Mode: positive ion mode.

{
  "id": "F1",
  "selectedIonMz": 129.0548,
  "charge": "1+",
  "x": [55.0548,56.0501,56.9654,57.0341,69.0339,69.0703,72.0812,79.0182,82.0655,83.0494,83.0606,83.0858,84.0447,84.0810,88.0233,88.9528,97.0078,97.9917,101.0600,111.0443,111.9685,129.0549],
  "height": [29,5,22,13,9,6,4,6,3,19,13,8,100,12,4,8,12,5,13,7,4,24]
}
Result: Precursor loses CO to 101.0600, CH2O2 to 83.0494, C2H2O3 to 55.0548. Low-mass fragments fit 111.0443 C6H7O2+, 101.0600 C5H9O2+, 84.0447 C4H6NO+, 83.0606 C4H7N2+, 83.0494 C5H7O+, 69.0703 C5H9+, 69.0339 C4H5O+, 57.0341 C3H5O+, 56.0501 C3H6N+, 55.0548 C4H7+. Retention 0.7 min.

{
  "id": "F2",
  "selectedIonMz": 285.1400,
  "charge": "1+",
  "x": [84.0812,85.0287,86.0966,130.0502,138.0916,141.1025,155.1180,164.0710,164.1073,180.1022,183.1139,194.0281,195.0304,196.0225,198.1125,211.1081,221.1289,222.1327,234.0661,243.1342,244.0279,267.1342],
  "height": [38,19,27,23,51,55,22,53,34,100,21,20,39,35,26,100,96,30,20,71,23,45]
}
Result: Low-mass fragments fit 164.1073 C10H14NO+, 141.1025 C7H13N2O+, 138.0916 C8H12NO+, 86.0966 C5H12N+, 85.0287 C4H5O2+, 84.0812 C5H10N+. Retention 0.9 min.

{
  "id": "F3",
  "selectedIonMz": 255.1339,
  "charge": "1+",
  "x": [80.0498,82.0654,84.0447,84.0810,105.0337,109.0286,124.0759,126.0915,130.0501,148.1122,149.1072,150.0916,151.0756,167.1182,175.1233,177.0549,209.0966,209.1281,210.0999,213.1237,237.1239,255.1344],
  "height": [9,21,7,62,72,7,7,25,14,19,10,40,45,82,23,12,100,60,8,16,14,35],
  "assignment": ["C5H6N+","C5H8N+","C4H6NO+","C5H10N+","C7H5O+","C6H5O2+","C7H10NO+","C7H12NO+","C5H8NO3+","C10H14N+","C9H13N2+","C9H12NO+","C9H11O2+","C9H15N2O+ (C3H4O3 lost)","C11H15N2+ (CH4O4 lost)","C10H9O3+ (C2H10N2O lost)","","C11H17N2O2+ (CH2O2 lost)","","C10H17N2O3+ (C2H2O lost)","C12H17N2O3+ (H2O lost)","C12H19N2O4+ (precursor)"]
}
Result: Ion formula C12H19N2O4+; adduct and structure open. Class: Carboxylic acids and derivatives. Retention 0.8 min.
Chance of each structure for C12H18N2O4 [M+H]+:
Pyridosine, Cc1cc(=O)c(O)cn1CCCCC(N)C(=O)O (6%)
pyrraline, NC(CCCCn1c(C=O)ccc1CO)C(=O)O (4%)
2-acetamido-6-(5-oxo-2H-pyrrol-1-yl)hexanoic acid, CC(=O)NC(CCCCN1CC=CC1=O)C(=O)O (4%)
something else (86%)

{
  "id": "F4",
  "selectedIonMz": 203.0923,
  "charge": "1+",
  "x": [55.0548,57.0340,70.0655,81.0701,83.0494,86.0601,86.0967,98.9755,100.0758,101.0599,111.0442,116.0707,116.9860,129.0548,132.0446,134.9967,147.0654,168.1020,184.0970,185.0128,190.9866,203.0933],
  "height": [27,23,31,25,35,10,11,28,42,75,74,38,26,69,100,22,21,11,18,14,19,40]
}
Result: Precursor loses C6H10O4 to 57.0340. Low-mass fragments fit 129.0548 C6H9O3+, 111.0442 C6H7O2+, 101.0599 C5H9O2+, 100.0758 C5H10NO+, 86.0601 C4H8NO+, 83.0494 C5H7O+, 81.0701 C6H9+, 70.0655 C4H8N+, 57.0340 C3H5O+, 55.0548 C4H7+. Retention 0.8 min.

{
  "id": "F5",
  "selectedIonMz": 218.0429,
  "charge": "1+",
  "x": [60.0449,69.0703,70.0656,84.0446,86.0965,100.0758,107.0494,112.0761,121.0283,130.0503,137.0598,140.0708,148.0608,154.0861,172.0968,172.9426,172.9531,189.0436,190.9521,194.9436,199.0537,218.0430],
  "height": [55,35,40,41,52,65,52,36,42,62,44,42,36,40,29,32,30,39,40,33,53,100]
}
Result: Tentative composition C9H9NNaO4+. This ion alone may not settle the call. Some main peaks are unassigned, so the spectrum may be mixed. Retention 0.8 min.

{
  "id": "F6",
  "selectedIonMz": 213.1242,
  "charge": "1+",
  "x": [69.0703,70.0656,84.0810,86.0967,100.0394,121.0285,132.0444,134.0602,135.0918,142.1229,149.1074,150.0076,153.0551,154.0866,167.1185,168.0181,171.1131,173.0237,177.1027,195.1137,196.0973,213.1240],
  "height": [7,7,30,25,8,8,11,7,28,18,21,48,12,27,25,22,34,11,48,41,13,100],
  "assignment": ["C5H9+","C4H8N+","C5H10N+","C5H12N+","C4H6NO2+","C7H5O2+ (C3H12N2O lost)","C8H6NO+ (C2H11NO2 lost)","C8H8NO+ (C2H9NO2 lost)","C8H11N2+ (C2H6O3 lost)","C8H16NO+ (C2HNO2 lost)","C9H13N2+ (CH2O2 + H2O lost)","","C8H9O3+ (C2H8N2 lost)","C8H12NO2+ (C2H5NO lost)","C9H15N2O+ (CH2O2 lost)","","C8H15N2O2+ (C2H2O lost)","","C10H13N2O+ (2 H2O lost)","C10H15N2O2+ (H2O lost)","C10H14NO3+ (NH3 lost)","C10H17N2O3+ (precursor)"]
}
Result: Ion C10H17N2O3+, likely [M+H]+ of C10H16N2O3; structure open. This scan alone may not settle the call. Retention 0.9 min.

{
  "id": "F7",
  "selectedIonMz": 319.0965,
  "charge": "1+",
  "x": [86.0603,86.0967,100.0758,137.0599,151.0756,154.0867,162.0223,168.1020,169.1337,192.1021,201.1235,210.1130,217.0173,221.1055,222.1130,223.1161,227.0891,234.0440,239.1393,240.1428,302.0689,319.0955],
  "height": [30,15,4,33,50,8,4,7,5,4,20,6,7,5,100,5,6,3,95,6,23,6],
  "assignment": ["C4H8NO+","C5H12N+","","C8H9O2+","C9H11O2+","C8H12NO2+","C5H8NO3S+","C9H14NO2+","C9H17N2O+","C11H14NO2+","C9H17N2O3+","C11H16NO3+","C8H9O5S+","","C12H16NO3+ (H3NO3S lost)","","","","C12H19N2O3+ (SO3 lost)","","C12H16NO6S+ (NH3 lost)","C12H19N2O6S+ (precursor)"]
}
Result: Ion C12H19N2O6S+, likely [M+H]+ of C12H18N2O6S; structure open. Retention 0.8 min.
Chance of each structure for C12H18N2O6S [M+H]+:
NCCCC(=O)NCCc1ccc(OS(=O)(=O)O)c(O)c1 (in silico) (11%)
something else (89%)

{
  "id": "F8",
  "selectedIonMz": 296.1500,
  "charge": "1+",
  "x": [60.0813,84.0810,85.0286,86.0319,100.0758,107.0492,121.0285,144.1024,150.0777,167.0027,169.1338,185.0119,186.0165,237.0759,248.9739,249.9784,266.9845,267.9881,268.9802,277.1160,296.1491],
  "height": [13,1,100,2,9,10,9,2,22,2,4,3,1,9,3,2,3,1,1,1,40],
  "assignment": ["C3H10N+","","C4H5O2+","","C5H10NO+","C7H7O+","C7H5O2+","","","","","","","C12H13O5+ (C3H9N lost)","","","","","","","C15H22NO5+ (precursor)"]
}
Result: Ion C15H22NO5+, likely [M+H]+ of C15H21NO5; structure open. Retention 0.9 min.
Chance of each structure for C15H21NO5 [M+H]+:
4-hydroxyphenylacetoylcarnitine, C[N+](C)(C)CC(CC(=O)[O-])OC(=O)Cc1ccc(O)cc1 (26%)
something else (74%)

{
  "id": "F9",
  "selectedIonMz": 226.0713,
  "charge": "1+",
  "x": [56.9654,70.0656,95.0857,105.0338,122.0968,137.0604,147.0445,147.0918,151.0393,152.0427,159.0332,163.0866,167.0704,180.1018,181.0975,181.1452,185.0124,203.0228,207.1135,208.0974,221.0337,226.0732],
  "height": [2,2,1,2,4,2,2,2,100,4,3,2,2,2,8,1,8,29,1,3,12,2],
  "assignment": ["","","","","","","","","C8H7O3+ (C2H5NO2 lost)","","","","","","","","","","","","","C10H12NO5+ (precursor)"]
}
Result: Ion formula C10H12NO5+; adduct and structure open. This scan alone may not settle the call. Retention 0.9 min.

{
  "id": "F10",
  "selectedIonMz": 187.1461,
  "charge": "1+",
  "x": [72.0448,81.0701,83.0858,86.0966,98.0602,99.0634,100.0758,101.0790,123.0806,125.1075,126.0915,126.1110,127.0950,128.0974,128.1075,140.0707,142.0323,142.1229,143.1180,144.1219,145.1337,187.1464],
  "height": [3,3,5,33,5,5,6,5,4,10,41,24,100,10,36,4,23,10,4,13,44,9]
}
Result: Low-mass fragments fit 145.1337 C7H17N2O+, 142.1229 C8H16NO+, 128.1075 C7H14NO+, 126.0915 C7H12NO+, 125.1075 C7H13N2+, 100.0758 C5H10NO+, 98.0602 C5H8NO+, 86.0966 C5H12N+, 83.0858 C6H11+. Retention 0.8 min.

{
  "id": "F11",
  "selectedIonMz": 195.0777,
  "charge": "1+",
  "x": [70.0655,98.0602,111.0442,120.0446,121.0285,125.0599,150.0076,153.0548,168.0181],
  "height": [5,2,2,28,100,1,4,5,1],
  "assignment": ["C4H8N+","","","C7H6NO+ (C2H5NO2 lost)","C7H5O2+ (C2H6N2O lost)","","","C8H9O3+ (CH2N2 lost)",""]
}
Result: Tentatively 4-Aminohippuric acid, Nc1ccc(C(=O)NCC(=O)O)cc1 (C9H10N2O3, [M+H]+). Retention 0.9 min.
Chance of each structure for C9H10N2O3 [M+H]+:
4-Aminohippuric acid, Nc1ccc(C(=O)NCC(=O)O)cc1 (57%)
something else (43%)

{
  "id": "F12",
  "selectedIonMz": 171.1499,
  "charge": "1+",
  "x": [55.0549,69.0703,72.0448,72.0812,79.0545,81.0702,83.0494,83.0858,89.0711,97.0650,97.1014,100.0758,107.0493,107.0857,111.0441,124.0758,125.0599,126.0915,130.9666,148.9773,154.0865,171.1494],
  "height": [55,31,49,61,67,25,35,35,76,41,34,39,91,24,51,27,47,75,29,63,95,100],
  "assignment": ["C4H7+","C5H9+","C3H6NO+ (C6H13N lost)","C4H10N+ (C5H9NO lost)","C6H7+ (C3H12N2O lost)","C6H9+ (C3H10N2O lost)","C5H7O+ (C4H12N2 lost)","C6H11+ (C3H8N2O lost)","C3H9N2O+ (C6H10 lost)","C6H9O+ (C3H10N2 lost)","C7H13+ (C2H6N2O lost)","C5H10NO+ (C4H9N lost)","","C8H11+ (CH8N2O lost)","","","","C7H12NO+ (C2H7N lost)","","","","C9H19N2O+ (precursor)"]
}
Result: Ion C9H19N2O+, likely [M+H]+ of C9H18N2O; structure open. This scan alone may not settle the call. Retention 0.8 min.

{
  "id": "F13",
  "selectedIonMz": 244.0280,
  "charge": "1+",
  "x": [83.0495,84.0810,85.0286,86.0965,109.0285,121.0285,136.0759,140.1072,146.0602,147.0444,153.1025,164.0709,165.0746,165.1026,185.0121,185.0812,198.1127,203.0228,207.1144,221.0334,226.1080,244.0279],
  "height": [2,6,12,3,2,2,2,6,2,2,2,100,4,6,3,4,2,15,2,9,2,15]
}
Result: Precursor loses SO3 to 164.0709. Low-mass fragments fit 85.0286 C4H5O2+. Formula candidates: C9H10NO5S+ (51% of fragment height). Retention 0.9 min.

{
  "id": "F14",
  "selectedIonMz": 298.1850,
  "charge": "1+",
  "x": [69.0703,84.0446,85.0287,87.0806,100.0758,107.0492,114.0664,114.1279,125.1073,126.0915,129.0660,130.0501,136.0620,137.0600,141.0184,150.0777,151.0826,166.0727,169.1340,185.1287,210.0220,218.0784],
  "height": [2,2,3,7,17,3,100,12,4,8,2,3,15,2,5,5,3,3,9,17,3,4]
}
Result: Low-mass fragments fit 169.1340 C9H17N2O+, 126.0915 C7H12NO+, 114.1279 C7H16N+, 114.0664 C4H8N3O+, 100.0758 C5H10NO+, 87.0806 C5H11O+. Retention 0.7 min.

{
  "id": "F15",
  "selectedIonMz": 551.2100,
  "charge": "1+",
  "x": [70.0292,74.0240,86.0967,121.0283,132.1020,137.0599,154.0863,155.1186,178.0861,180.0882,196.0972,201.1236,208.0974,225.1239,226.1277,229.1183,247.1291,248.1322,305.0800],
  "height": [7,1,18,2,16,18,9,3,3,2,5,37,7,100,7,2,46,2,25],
  "assignment": ["C3H4NO+","","C5H12N+","","C6H14NO2+","C8H9O2+","C8H12NO2+","","","","C10H14NO3+","C9H17N2O3+","C11H14NO3+ (piece *CC(NC(=O)Cc1ccccc1)C(=O)O)","C11H17N2O3+","","","C10H19N2O5+","",""]
}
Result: [2M+Na]+ of C13H16N2O4, probably Phenylacetylglutamine, NC(=O)CCC(NC(=O)Cc1ccccc1)C(=O)O. This ion alone may not settle the call. Retention 0.7 min.

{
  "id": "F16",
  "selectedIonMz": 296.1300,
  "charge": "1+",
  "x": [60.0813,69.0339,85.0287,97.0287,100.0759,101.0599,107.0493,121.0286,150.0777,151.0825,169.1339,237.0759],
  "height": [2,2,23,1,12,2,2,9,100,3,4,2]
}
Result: Low-mass fragments fit 100.0759 C5H10NO+, 85.0287 C4H5O2+. Retention 0.8 min.

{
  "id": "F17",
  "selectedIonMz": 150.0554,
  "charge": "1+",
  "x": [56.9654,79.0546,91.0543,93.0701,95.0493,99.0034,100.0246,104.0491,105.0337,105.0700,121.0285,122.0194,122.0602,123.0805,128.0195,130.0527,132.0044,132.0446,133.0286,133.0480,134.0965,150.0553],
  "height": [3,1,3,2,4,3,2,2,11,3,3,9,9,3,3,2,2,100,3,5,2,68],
  "assignment": ["","","","","","","","","C7H5O+ (CH3NO lost)","","","","C7H8NO+ (CO lost)","","","","","C8H6NO+ (H2O lost)","","","","C8H8NO2+ (precursor)"]
}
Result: Ion C8H8NO2+, likely [M+H]+ of C8H7NO2; structure open. Retention 0.8 min.

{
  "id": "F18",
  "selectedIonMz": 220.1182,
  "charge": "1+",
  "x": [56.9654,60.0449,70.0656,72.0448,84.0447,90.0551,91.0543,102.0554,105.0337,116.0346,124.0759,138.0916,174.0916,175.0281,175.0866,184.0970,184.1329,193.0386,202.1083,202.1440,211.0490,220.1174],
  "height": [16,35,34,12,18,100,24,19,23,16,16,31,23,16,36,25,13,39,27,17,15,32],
  "assignment": ["","C2H6NO+","C4H8N+","C3H6NO+","C4H6NO+","C3H8NO2+","C7H7+","C4H8NO2+","C7H5O+","C4H6NO3+ (piece *C(=O)NCCC(=O)O)","C7H10NO+ (C2H8O4 lost)","C8H12NO+ (CH6O4 lost)","","","","C9H14NO3+ (2 H2O lost)","","","C9H16NO4+ (H2O lost)","","","C9H18NO5+ (precursor)"]
}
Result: [M+H]+ of C9H17NO5, probably pantothenic acid, CC(C)(CO)C(O)C(=O)NCCC(=O)O. This scan alone may not settle the call. Retention 0.7 min.
Chance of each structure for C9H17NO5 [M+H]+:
pantothenic acid, CC(C)(CO)C(O)C(=O)NCCC(=O)O (74%)
CC(C)(CO)C(O)C(=O)OCCC(N)=O (6%)
something else (20%)

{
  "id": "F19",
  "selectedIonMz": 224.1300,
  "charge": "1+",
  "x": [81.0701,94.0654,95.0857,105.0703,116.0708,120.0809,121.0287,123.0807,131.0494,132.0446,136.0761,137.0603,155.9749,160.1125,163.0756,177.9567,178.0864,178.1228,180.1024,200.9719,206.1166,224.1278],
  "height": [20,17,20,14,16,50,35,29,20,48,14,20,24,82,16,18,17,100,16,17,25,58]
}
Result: Low-mass fragments fit 160.1125 C11H14N+, 136.0761 C8H10NO+, 123.0807 C8H11O+, 120.0809 C8H10N+, 116.0708 C5H10NO2+, 105.0703 C8H9+, 95.0857 C7H11+, 94.0654 C6H8N+, 81.0701 C6H9+. Retention 0.9 min.

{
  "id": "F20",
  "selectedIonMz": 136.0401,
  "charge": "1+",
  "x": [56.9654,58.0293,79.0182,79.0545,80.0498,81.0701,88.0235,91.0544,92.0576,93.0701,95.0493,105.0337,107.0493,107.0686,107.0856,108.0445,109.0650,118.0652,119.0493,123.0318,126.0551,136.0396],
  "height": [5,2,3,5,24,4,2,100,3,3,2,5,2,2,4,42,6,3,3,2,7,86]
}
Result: Ion formula C7H6NO2+; adduct and structure open. Retention 0.7 min.

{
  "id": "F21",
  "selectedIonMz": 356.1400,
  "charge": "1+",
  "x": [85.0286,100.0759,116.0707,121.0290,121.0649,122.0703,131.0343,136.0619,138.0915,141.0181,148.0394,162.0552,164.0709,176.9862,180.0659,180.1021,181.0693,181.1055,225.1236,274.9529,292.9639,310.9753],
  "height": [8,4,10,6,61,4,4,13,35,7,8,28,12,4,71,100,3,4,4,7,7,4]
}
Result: Low-mass fragments fit 138.0915 C8H12NO+, 121.0649 C8H9O+, 116.0707 C5H10NO2+, 85.0286 C4H5O2+. Retention 0.7 min.

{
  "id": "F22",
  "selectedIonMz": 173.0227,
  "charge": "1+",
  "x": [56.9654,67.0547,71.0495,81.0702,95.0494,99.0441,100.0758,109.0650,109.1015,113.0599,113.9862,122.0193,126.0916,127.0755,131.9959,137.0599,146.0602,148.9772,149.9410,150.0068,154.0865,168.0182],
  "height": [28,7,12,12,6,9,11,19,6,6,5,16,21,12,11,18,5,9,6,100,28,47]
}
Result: Tentative composition C10H5O3+. May be an in-source fragment. Some main peaks are unassigned, so the spectrum may be mixed. Retention 0.9 min.

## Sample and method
Source: Homo sapiens
Acquired on: Q Exactive
This injection: method: C18 positive ESI, Q Exactive; material: urine; extract: methanol; clinical group: healthy
Dataset: Amerindians UrbanizationGradient
